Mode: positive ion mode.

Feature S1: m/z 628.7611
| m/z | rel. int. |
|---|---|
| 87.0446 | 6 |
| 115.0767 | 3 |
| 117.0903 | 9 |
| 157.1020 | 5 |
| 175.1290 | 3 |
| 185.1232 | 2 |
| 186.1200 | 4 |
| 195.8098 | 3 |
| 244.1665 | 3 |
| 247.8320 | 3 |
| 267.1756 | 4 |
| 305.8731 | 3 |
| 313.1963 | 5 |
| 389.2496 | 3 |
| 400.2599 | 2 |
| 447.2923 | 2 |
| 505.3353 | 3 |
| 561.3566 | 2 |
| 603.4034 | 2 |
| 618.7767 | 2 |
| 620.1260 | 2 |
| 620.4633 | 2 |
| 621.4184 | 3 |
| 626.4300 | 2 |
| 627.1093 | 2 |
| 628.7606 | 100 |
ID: Likely inorganic or metal-containing ion. This scan alone may not settle the call. Elutes at 9.5 min.

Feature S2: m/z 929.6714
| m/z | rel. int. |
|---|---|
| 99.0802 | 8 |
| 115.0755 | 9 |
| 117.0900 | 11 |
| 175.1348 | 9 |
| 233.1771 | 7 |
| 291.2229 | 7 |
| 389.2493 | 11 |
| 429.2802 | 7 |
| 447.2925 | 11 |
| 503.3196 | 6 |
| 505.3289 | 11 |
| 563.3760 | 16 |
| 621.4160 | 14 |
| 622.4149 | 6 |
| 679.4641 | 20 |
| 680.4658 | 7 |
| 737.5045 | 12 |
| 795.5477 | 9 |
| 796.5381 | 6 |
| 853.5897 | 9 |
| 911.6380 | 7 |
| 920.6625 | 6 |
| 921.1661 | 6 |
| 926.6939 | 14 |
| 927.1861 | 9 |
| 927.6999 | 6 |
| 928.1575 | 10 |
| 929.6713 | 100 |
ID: Low-mass fragments fit 115.0755 C6H11O2+, 99.0802 C6H11O+. Elutes at 9.5 min.

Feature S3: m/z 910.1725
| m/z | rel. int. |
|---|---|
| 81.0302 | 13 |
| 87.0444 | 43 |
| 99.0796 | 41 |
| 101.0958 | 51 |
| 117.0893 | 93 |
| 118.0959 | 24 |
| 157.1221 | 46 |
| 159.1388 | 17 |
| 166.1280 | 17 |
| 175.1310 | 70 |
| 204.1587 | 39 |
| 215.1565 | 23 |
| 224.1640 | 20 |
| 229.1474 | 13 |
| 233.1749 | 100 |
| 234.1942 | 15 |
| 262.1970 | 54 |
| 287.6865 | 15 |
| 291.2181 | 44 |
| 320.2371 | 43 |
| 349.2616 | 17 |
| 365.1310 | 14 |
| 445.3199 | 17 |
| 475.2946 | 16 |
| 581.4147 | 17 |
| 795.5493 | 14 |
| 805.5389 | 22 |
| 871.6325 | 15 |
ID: Low-mass fragments fit 157.1221 C9H17O2+, 101.0958 C6H13O+, 87.0444 C4H7O2+. Elutes at 9.5 min.

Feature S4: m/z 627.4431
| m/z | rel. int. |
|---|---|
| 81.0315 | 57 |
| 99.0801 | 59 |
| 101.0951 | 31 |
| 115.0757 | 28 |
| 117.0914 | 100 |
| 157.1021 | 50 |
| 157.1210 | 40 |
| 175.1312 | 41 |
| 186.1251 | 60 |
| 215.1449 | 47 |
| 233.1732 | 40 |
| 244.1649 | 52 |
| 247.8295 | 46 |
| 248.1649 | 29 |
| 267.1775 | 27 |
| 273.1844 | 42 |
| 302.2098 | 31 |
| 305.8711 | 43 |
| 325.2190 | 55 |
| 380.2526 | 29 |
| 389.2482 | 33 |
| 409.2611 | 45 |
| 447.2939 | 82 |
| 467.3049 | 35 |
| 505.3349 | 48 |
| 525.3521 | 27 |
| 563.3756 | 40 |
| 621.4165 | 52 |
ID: Low-mass fragments fit 117.0914 C6H13O2+, 115.0757 C6H11O2+. Elutes at 9.6 min.

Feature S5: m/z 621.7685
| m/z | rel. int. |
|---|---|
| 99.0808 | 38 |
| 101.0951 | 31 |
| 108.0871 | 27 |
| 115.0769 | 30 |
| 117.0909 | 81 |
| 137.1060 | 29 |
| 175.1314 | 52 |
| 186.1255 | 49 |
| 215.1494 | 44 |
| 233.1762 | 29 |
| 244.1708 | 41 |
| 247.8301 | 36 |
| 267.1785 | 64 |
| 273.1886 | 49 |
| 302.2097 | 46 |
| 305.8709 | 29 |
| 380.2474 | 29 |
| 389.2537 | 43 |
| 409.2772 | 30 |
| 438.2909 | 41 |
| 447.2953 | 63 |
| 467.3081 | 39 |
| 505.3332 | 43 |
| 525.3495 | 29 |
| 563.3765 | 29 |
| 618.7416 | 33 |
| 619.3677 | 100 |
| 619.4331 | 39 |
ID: Low-mass fragments fit 117.0909 C6H13O2+, 99.0808 C6H11O+. Elutes at 9.6 min.

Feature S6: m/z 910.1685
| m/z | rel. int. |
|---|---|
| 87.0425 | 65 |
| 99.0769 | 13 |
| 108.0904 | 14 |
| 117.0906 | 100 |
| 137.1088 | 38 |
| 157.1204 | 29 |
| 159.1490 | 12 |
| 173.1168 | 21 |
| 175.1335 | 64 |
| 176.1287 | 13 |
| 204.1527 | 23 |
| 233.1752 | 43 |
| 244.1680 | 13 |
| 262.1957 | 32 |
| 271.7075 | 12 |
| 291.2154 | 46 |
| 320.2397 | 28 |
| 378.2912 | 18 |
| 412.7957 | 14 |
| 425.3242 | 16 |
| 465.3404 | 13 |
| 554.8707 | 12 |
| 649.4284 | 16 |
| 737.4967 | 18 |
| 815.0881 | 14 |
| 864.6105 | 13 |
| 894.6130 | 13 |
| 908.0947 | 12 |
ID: Low-mass fragments fit 173.1168 C9H17O3+, 159.1490 C8H19N2O+, 117.0906 C6H13O2+. Elutes at 9.6 min.

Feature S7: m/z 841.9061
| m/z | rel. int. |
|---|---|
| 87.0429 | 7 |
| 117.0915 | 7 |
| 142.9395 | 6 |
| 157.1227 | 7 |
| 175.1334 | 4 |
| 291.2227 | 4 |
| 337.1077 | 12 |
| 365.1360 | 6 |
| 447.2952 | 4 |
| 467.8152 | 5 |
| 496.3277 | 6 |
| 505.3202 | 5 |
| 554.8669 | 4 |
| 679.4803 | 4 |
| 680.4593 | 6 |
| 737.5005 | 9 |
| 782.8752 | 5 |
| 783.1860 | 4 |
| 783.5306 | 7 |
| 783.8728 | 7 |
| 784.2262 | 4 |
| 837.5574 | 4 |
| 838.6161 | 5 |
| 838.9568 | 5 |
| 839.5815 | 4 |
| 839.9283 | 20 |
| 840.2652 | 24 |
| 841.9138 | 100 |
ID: Low-mass fragments fit 157.1227 C9H17O2+, 117.0915 C6H13O2+. Elutes at 9.6 min.

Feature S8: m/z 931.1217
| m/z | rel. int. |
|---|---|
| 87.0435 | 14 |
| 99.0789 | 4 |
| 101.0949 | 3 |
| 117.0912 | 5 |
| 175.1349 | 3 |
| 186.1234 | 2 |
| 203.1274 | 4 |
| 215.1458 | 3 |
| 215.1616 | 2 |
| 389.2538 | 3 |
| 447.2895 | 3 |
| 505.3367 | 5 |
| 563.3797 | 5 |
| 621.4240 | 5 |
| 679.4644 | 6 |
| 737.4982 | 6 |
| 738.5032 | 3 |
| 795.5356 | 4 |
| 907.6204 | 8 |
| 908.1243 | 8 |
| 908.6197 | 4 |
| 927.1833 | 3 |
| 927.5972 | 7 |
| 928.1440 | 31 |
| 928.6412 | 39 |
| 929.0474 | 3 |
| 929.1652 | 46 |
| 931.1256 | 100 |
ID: Low-mass fragments fit 117.0912 C6H13O2+, 87.0435 C4H7O2+. Elutes at 9.7 min.

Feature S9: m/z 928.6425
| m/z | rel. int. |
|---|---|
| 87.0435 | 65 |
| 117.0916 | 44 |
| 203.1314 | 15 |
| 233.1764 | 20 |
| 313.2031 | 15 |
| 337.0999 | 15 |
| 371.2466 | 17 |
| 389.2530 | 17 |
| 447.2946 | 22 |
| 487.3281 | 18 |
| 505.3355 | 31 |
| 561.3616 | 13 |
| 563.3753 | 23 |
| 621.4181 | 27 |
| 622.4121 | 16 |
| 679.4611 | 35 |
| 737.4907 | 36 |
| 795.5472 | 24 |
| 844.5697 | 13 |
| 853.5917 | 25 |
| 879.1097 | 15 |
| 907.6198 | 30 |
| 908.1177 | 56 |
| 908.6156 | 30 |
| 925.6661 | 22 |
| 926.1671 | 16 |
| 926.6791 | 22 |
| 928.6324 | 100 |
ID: Low-mass fragments fit 87.0435 C4H7O2+. Elutes at 9.7 min.

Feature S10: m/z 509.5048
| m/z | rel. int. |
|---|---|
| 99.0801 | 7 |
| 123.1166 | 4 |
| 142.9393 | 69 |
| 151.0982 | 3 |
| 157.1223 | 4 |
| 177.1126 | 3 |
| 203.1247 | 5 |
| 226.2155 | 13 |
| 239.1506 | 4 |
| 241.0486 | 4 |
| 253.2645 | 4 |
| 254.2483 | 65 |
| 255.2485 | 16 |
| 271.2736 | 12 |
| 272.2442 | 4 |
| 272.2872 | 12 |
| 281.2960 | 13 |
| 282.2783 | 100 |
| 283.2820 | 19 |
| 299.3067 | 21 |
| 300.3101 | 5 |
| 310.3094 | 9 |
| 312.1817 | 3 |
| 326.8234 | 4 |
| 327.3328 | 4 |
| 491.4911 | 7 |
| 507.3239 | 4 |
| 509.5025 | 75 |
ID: [M+H]+ of C32H64N2O2; a weak lead is N-[2-(tetradecanoylamino)ethyl]hexadecanamide, CCCCCCCCCCCCCCCC(=O)NCCNC(=O)CCCCCCCCCCCCC or something close to it. Elutes at 9.7 min.
Peak formulas, by exact mass: 99.0801 = C6H11O+ | 123.1166 = C9H15+ | 226.2155 = C14H28NO+ | 254.2483 = C16H32NO+ | 271.2736 = C16H35N2O+ | 282.2783 = C18H36NO+ | 310.3094 = C20H40NO+ | 491.4911 = C32H63N2O+ loss of H2O | 509.5025 = precursor
Candidates for C32H64N2O2 [M+H]+, with the chance of each: N-[2-(tetradecanoylamino)ethyl]hexadecanamide, CCCCCCCCCCCCCCCC(=O)NCCNC(=O)CCCCCCCCCCCCC, p=0.61 | none of these, p=0.39

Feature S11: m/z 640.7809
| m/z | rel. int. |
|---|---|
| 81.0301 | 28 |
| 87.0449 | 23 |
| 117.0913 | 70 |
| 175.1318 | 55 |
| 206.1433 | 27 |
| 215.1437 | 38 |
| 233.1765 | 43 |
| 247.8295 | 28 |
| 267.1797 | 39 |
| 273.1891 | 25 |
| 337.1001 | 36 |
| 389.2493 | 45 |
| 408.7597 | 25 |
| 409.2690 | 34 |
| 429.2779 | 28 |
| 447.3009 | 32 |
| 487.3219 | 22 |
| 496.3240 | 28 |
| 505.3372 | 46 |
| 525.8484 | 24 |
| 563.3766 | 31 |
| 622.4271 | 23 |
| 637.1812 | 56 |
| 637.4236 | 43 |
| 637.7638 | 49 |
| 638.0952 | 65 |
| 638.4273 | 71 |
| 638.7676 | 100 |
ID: Low-mass fragments fit 117.0913 C6H13O2+. Elutes at 9.7 min.

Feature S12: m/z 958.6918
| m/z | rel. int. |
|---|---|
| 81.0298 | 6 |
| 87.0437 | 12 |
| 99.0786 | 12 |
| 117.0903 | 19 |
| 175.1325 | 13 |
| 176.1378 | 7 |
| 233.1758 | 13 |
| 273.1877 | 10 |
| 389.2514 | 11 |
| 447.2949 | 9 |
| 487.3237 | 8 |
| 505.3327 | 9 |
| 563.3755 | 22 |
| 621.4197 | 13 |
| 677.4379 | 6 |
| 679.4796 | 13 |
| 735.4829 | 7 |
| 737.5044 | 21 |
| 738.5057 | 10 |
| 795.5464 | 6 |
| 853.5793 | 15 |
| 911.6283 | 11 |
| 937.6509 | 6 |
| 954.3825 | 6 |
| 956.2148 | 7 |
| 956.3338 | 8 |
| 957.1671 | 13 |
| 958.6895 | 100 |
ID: Low-mass fragments fit 87.0437 C4H7O2+. Elutes at 9.7 min.

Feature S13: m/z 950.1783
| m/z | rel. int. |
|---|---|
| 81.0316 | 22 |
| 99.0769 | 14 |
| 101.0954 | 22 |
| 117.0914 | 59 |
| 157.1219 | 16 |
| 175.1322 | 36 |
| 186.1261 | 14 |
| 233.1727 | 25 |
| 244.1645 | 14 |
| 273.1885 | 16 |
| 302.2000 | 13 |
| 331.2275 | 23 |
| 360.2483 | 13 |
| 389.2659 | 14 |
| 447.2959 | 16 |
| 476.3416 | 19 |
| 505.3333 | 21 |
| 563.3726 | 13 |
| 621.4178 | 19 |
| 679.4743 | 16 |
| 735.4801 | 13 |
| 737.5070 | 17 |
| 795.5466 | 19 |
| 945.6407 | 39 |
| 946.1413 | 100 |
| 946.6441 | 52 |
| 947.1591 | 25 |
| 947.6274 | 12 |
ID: Low-mass fragments fit 157.1219 C9H17O2+, 117.0914 C6H13O2+. Elutes at 9.7 min.

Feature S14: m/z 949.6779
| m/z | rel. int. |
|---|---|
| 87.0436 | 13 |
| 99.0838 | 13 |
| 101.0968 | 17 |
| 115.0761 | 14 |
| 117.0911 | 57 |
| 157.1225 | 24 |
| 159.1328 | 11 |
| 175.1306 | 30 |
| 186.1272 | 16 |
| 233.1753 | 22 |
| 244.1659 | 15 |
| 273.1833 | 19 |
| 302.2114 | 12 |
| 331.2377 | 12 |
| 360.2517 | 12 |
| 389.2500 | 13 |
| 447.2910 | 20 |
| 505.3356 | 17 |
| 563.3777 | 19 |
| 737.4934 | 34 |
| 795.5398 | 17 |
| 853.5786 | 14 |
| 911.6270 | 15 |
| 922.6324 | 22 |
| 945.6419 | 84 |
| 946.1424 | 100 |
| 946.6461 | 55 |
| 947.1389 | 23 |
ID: Low-mass fragments fit 157.1225 C9H17O2+, 117.0911 C6H13O2+, 87.0436 C4H7O2+. Elutes at 9.8 min.

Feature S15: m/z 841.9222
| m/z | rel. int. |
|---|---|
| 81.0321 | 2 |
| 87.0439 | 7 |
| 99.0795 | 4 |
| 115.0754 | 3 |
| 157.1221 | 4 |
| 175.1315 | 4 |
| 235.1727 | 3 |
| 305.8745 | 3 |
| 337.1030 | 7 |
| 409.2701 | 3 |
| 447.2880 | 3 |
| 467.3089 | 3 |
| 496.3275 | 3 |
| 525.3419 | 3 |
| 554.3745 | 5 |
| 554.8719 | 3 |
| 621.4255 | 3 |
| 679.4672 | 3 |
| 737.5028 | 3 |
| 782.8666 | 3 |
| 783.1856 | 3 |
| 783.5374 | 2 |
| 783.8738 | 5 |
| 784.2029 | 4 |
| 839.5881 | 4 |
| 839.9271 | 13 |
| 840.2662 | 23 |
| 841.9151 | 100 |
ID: Low-mass fragments fit 157.1221 C9H17O2+, 115.0754 C6H11O2+, 87.0439 C4H7O2+. Elutes at 9.8 min.

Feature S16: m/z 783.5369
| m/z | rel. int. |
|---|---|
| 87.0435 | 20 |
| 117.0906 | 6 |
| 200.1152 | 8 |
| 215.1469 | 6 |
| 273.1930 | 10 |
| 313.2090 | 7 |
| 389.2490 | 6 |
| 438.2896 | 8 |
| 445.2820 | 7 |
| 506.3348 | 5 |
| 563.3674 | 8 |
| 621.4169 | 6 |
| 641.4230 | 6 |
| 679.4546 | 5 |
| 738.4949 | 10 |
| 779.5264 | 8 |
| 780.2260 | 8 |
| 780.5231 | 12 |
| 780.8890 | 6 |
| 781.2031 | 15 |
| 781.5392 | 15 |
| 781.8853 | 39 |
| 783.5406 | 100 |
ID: Low-mass fragments fit 117.0906 C6H13O2+, 87.0435 C4H7O2+. Elutes at 9.8 min.

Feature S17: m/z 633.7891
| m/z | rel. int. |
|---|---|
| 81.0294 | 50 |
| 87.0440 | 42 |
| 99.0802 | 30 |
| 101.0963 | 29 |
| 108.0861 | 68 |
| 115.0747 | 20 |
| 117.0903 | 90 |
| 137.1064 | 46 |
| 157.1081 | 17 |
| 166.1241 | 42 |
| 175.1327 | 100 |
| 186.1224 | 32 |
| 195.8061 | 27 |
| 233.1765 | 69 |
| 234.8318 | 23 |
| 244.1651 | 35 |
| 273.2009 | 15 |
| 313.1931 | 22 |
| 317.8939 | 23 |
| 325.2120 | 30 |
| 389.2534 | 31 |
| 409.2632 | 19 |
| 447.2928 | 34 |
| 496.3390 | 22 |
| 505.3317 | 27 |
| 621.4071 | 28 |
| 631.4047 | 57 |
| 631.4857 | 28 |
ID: Low-mass fragments fit 157.1081 C6H13N4O+, 137.1064 C8H13N2+, 101.0963 C6H13O+, 99.0802 C6H11O+, 87.0440 C4H7O2+. Elutes at 9.8 min.

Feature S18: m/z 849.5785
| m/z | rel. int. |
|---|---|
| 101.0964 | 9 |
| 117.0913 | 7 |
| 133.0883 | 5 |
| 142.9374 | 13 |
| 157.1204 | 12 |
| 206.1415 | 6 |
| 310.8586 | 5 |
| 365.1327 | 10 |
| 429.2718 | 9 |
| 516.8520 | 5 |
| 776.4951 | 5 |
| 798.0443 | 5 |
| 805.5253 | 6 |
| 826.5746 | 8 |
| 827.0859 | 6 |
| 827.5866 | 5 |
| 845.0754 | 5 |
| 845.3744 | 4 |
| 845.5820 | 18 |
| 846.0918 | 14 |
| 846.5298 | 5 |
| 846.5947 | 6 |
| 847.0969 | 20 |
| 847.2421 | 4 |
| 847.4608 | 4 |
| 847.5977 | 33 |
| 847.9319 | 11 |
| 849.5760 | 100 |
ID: Low-mass fragments fit 117.0913 C6H13O2+, 101.0964 C6H13O+. Elutes at 9.8 min.

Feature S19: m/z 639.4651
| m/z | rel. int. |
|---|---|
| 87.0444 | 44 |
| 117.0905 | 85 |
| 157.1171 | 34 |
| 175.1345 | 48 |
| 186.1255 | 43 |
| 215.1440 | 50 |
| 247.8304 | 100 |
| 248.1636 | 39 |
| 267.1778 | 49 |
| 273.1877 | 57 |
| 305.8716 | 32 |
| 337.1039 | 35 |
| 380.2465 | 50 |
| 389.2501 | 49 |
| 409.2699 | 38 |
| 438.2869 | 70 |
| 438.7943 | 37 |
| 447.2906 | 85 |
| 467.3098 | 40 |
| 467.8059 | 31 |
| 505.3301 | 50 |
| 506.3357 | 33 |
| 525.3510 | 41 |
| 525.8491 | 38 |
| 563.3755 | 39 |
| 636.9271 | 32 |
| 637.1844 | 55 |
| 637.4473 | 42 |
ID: Low-mass fragments fit 87.0444 C4H7O2+. Elutes at 9.8 min.

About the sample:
Species: Homo sapiens
Acquired on: maXis
Preparation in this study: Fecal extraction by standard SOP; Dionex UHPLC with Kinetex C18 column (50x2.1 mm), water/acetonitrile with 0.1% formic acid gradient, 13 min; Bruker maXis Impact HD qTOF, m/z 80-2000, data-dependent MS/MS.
Material: feces
Study: Danone fermentation study
Accession: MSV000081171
